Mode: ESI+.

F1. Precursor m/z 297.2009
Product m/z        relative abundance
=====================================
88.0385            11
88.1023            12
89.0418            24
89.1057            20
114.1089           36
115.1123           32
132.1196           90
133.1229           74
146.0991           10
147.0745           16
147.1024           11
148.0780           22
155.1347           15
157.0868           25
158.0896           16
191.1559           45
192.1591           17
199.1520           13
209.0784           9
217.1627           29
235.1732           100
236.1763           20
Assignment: Low-mass fragments fit 115.1123 C7H15O+. No formula scored well. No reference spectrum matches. It comes off at 8.0 min.

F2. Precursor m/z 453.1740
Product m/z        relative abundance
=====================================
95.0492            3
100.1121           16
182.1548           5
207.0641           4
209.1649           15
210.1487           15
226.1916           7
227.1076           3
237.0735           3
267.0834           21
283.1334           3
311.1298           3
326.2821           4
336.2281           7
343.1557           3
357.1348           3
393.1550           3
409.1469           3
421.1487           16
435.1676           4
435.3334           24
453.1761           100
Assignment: Neutral losses: CH4O to 421.1487. Low-mass fragments fit 100.1121 C6H14N+, 95.0492 C6H7O+. No formula scored well. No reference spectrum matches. It comes off at 5.1 min.

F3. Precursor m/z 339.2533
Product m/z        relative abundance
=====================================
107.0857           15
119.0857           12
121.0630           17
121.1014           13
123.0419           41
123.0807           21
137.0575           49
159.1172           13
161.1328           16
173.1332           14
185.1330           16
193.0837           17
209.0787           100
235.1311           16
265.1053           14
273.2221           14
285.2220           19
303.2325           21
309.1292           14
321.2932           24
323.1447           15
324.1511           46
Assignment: C20H35O4+; most likely C20H34O4 as [M+H]+. No structure assigned. It comes off at 9.4 min.

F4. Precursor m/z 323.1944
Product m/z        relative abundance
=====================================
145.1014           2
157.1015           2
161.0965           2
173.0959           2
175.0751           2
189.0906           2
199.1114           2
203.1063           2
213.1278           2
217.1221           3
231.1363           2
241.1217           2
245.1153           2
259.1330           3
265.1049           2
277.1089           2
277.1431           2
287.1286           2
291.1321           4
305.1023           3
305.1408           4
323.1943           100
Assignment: The ion is C15H28N2NaO4+. This ion alone may not settle the call. It comes off at 4.9 min.

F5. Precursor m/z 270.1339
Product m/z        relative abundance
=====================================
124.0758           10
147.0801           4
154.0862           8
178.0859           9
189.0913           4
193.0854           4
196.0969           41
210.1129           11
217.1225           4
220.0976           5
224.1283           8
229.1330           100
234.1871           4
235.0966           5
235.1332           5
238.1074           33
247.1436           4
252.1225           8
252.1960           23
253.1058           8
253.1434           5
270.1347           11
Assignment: Tentative composition C13H20NO5+. It comes off at 5.0 min.

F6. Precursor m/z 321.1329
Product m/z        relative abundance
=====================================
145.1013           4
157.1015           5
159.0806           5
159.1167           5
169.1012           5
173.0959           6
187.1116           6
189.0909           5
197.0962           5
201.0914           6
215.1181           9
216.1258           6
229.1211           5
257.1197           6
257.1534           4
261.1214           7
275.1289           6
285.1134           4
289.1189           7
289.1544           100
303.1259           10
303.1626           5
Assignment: C17H21O6+; most likely C17H20O6 as [M+H]+. No structure assigned. It comes off at 4.7 min.

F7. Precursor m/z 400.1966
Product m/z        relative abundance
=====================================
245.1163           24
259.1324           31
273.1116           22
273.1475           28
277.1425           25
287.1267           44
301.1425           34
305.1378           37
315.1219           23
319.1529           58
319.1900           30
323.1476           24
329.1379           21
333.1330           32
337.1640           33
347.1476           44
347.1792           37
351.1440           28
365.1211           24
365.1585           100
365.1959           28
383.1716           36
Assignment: C19H30NO8+; most likely C19H26O8 as [M+NH4]+. No structure assigned. It comes off at 6.0 min.

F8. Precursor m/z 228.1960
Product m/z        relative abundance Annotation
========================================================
81.0701            23                 C6H9+
83.0856            23                 C6H11+
90.9766            9
91.9800            6
93.0700            6                  C7H9+
95.0856            52                 C7H11+
97.1013            11                 C7H13+
100.1122           100                C6H14N+
101.1154           95
109.1013           32                 C8H13+
111.0803           7                  C7H11O+
119.0856           8                  C9H11+
121.1012           6                  C9H13+
123.0804           8
123.1172           6                  C9H15+
133.1013           11                 C10H13+ loss of C3H13NO2
151.1485           7                  C11H19+ loss of C2H7NO2
175.1481           36                 C13H19+ loss of 2 H2O + NH3
193.1216           7
193.1586           14                 C13H21O+ loss of H2O + NH3
210.1684           56
211.1689           6
Assignment: [M+H]+ of C13H25NO2; a weak lead is 13-aminotridec-8-enoic acid, NCCCCC=CCCCCCCC(=O)O or something close to it. Estimated probability 0.65. It comes off at 9.4 min.
Candidates for C13H25NO2 [M+H]+, with the chance of each: 65% 13-aminotridec-8-enoic acid, NCCCCC=CCCCCCCC(=O)O; 35% none of these

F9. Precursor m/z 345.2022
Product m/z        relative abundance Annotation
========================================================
86.0601            63                 C4H8NO+
101.0598           37                 C5H9O2+
104.0706           11                 C4H10NO2+
123.0802           11
150.0912           47                 C9H12NO+
151.0754           12                 C9H11O2+
152.1070           15                 C9H14NO+
161.0959           8                  C11H13O+
178.0862           100                C10H12NO2+
179.0706           9                  C10H11O3+
189.0911           8                  C12H13O2+
196.0966           31                 C10H14NO3+
200.1278           9                  C10H18NO3+
207.0650           11
228.1231           68                 C11H18NO4+
245.2007           31
249.0760           10
282.1361           9
292.1248           8
300.1454           10
310.1345           14
327.1281           8
Assignment: C16H29N2O6+; most likely C16H28N2O6 as [M+H]+. No structure assigned. Class: Carboxylic acids and derivatives. Estimated probability 0.89. It comes off at 4.5 min.
Candidates for C16H28N2O6 [M+H]+, with the chance of each: 24% O=C(O)CCCNC(=O)CCCCCCC(=O)NCCCC(=O)O; 5% COC(=O)CCCNC(=O)CCCCC(=O)NCCCC(=O)OC (in silico); 3% CC(C)C(NC(=O)CCCCC(=O)NC(C(=O)O)C(C)C)C(=O)O; 68% none of these

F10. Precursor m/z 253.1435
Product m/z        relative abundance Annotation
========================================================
107.0856           39                 C8H11+
119.0855           23                 C9H11+
121.1012           97                 C9H13+
123.0418           34
123.0804           22
133.1011           32                 C10H13+
135.0805           22                 C9H11O+
147.1168           46                 C11H15+
151.0752           22                 C9H11O2+
157.1013           26                 C12H13+ loss of C2H8O4
160.1056           21
161.0963           22                 C11H13O+ loss of C3H8O3
165.1276           19                 C11H17O+ loss of C3H4O3
175.1119           76                 C12H15O+ loss of C2H6O3
179.0688           21
189.1046           30
193.1224           49                 C12H17O2+ loss of C2H4O2
195.1002           22
207.1381           21                 C13H19O2+ loss of CH2O2
221.1145           27
235.1327           27                 C14H19O3+ loss of H2O
253.1425           100                precursor
Assignment: C14H21O4+; most likely C14H20O4 as [M+H]+. No structure assigned. Estimated probability 0.85. It comes off at 7.6 min.

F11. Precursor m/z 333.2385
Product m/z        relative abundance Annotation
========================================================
96.0808            27                 C6H10N+
111.0441           9                  C6H7O2+
114.0914           100                C6H12NO+
129.0910           23                 C7H13O2+
146.1178           11                 C7H16NO2+
178.1226           8                  C11H16NO+
191.1065           6
199.1117           6
206.1178           26
224.1281           55
228.1597           13                 C12H22NO3+
255.1105           7
255.1383           6
256.1544           80                 C13H22NO4+ loss of C3H11NO
269.1534           9
273.1238           18
283.1071           7
287.1646           8
288.1806           67                 C14H26NO5+ loss of C2H7N
301.1187           19
315.1243           6
315.1594           24
Assignment: C16H33N2O5+; most likely C16H29NO5 as [M+NH4]+. No structure assigned. Estimated probability 0.75. It comes off at 6.2 min.

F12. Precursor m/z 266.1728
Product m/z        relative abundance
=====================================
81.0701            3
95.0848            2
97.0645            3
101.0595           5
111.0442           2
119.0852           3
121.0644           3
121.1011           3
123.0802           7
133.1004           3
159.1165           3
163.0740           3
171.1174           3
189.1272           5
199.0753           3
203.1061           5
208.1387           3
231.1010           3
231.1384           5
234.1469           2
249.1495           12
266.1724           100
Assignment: The ion is C13H25NNaO3+. This ion alone may not settle the call. It comes off at 7.4 min.

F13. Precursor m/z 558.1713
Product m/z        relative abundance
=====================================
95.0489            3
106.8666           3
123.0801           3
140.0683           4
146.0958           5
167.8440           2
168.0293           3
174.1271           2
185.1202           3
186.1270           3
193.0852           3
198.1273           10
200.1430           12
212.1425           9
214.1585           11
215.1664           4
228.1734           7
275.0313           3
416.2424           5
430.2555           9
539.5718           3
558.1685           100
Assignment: Low-mass fragments fit 95.0489 C6H7O+. No formula scored well. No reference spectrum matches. It comes off at 6.8 min.

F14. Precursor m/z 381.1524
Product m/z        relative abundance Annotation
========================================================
97.0645            1                  C6H9O+
121.0628           1                  C6H10NaO+
123.0417           6                  C5H8NaO2+
123.0805           2
137.0582           3                  C6H10NaO2+
177.0884           2                  C9H14NaO2+
179.1052           2                  C9H16NaO2+
193.0837           5                  C9H14NaO3+
195.0633           11                 C8H12NaO4+
195.0997           3                  C9H16NaO3+
209.0788           21                 C9H14NaO4+
223.0946           2                  C10H16NaO4+
237.1105           4                  C11H18NaO4+
251.0880           2
251.1250           2                  C12H20NaO4+
281.0995           8                  C12H18NaO6+
293.1726           2                  C15H26NaO4+ loss of C2O4
295.1155           21                 C13H20NaO6+ loss of C4H6O2
321.1680           2
323.1458           2                  C15H24NaO6+ loss of C2H2O2
363.1798           1
381.1523           100                precursor
Assignment: Tentative composition C17H26NaO8+. Estimated probability 0.81. It comes off at 9.1 min.
Candidates for C17H26O8 [M+Na]+, with the chance of each: 5% CC(C)CC1OC(=O)C(C)OC(=O)COC(=O)C(CC(C)C)OC1=O (in silico); 4% CC(C)CC1OC(=O)C(C)OC(=O)C(C(C)C)OC(=O)C(C)OC1=O (in silico); 4% CC(C)CC1OC(=O)C(C(C)C)OC(=O)C(C)OC(=O)C(C)OC1=O (in silico); 87% none of these

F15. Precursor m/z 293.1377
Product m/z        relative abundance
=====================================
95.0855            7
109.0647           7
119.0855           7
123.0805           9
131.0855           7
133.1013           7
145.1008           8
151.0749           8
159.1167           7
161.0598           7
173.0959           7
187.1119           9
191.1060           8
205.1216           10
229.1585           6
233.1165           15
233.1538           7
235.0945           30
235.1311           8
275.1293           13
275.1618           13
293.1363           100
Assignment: Neutral losses: C2H4O2 to 233.1165, C6H10O5 to 131.0855. Low-mass fragments fit 159.1167 C12H15+, 145.1008 C11H13+, 133.1013 C10H13+, 131.0855 C10H11+, 119.0855 C9H11+, 109.0647 C7H9O+, 95.0855 C7H11+. No formula scored well. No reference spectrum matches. It comes off at 8.3 min.

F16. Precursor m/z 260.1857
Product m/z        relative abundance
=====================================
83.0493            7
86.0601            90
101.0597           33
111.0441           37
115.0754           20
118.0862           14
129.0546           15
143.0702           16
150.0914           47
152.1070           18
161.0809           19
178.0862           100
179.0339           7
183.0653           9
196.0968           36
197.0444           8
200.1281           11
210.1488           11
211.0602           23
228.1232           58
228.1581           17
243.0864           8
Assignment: Tentative composition C13H26NO4+. It comes off at 4.8 min.

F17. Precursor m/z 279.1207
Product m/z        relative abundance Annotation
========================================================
107.0856           3                  C8H11+
123.0806           3
131.0856           3                  C10H11+
133.1011           3                  C10H13+
145.1012           3                  C11H13+
159.0806           4                  C11H11O+
159.1164           4                  C12H15+
173.0959           6                  C12H13O+
177.0907           3                  C11H13O2+
187.1122           3                  C13H15O+ loss of H5NaO4
191.1060           5                  C12H15O2+ loss of CH5NaO3
201.0909           3                  C13H13O2+ loss of H7NaO3
205.1225           3                  C13H17O2+ loss of H3NaO3
215.1072           3
219.1016           6                  C13H15O3+ loss of H5NaO2
219.1380           25
221.1157           5                  C11H18NaO3+ loss of C2H2O2
233.1167           5
233.1539           3
261.1120           6
261.1482           9
279.1205           100                precursor
Assignment: C13H20NaO5+; most likely C13H20O5 as [M+Na]+. No structure assigned. This ion alone may not settle the call. Estimated probability 0.79. It comes off at 6.0 min.

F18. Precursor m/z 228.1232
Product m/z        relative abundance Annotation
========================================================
83.0494            7                  C5H7O+
83.0857            10                 C6H11+
86.0602            68                 C4H8NO+
100.1121           100                C6H14N+
101.0599           22                 C5H9O2+
101.1155           72
111.0443           8                  C6H7O2+
123.0803           6
136.0757           10                 C8H10NO+ loss of C3H8O3
150.0912           59                 C9H12NO+ loss of C2H6O3
152.1071           11                 C9H14NO+ loss of C2H4O3
165.0911           8                  C10H13O2+ loss of CH5NO2
168.1016           16                 C9H14NO2+ loss of C2H4O2
178.0861           53                 C10H12NO2+ loss of CH6O2
193.0863           7                  C11H13O3+ loss of H2O + NH3
196.0613           11
196.0970           14                 C10H14NO3+ loss of CH4O
200.1277           17                 C10H18NO3+ loss of CO
210.1493           10
210.1687           48
211.0968           10                 C11H15O4+ loss of NH3
228.1234           12                 precursor
Assignment: C11H18NO4+; most likely C11H17NO4 as [M+H]+. No structure assigned. Estimated probability 0.84. It comes off at 4.8 min.

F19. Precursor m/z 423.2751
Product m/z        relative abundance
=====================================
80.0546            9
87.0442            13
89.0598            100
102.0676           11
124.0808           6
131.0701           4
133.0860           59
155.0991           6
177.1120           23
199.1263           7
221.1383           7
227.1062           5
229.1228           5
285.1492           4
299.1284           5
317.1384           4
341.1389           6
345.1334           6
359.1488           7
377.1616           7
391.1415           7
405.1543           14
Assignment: Low-mass fragments fit 133.0860 C6H13O3+, 89.0598 C4H9O2+, 87.0442 C4H7O2+. Often a marker: 133.0860 (polyethylene glycol unit), 89.0598 (polyethylene glycol unit); isomers are possible. Formula candidates: C24H39O6+ (score 0.27, explains 54%). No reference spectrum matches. It comes off at 5.3 min.

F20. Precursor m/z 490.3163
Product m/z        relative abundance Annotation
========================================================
83.0493            7                  C5H7O+
93.0701            6                  C7H9+
95.0490            6                  C6H7O+
95.0856            6                  C7H11+
97.0647            9                  C6H9O+
98.0669            5
99.0442            8                  C5H7O2+
109.0649           8                  C7H9O+
110.0964           78                 C7H12N+
113.0592           6                  C6H9O2+
123.0424           6
123.0804           9
139.0751           7                  C8H11O2+
167.0707           6                  C9H11O3+
175.1122           7                  C12H15O+
181.0847           6
197.0787           6
416.3161           5                  C26H42NO3+ loss of C2H2O3
437.1913           6
455.1953           6
472.3083           30
490.3164           100                precursor
Assignment: The ion is C28H44NO6+. This scan alone may not settle the call. Estimated probability 0.97. It comes off at 7.1 min.
Candidates for C28H43NO6 [M+H]+, with the chance of each: 13% Borrelidin, CC1CC(C)CC(C)C(O)C(C#N)=CC=CCC(C2CCCC2C(=O)O)OC(=O)CC(O)C(C)C1; 87% none of these

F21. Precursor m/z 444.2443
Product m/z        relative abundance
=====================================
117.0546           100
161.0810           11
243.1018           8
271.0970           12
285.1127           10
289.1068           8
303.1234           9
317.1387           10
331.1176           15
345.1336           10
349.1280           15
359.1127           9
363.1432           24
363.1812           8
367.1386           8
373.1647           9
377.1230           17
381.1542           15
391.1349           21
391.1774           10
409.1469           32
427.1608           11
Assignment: [M+NH4]+ of C18H34O11; a weak lead is COC(=O)COCCOCCOCCOCCOCCOCCOCC(=O)OC or something close to it. Much of the strong signal is not assigned to this ion. It comes off at 5.3 min.

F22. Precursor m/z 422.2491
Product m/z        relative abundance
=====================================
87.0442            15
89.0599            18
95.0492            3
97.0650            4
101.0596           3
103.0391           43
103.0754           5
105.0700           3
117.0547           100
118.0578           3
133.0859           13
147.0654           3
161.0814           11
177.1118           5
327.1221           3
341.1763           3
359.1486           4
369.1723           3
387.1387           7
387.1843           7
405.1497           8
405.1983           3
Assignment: Low-mass fragments fit 161.0814 C7H13O4+, 133.0859 C6H13O3+, 117.0547 C5H9O3+, 103.0391 C4H7O3+, 89.0599 C4H9O2+, 87.0442 C4H7O2+. Often a marker: 89.0599 (polyethylene glycol unit); isomers are possible. Formula candidates: C18H36N3O8+ (score 0.14, explains 69%). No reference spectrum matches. It comes off at 5.8 min.

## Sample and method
Source given for the study: environmental samples
MS platform: Q Exactive
Sample metadata: extract: PPL solid-phase extraction, methanol eluate; setting: dark incubation experiment; material: seawater dissolved organic matter extract
Project: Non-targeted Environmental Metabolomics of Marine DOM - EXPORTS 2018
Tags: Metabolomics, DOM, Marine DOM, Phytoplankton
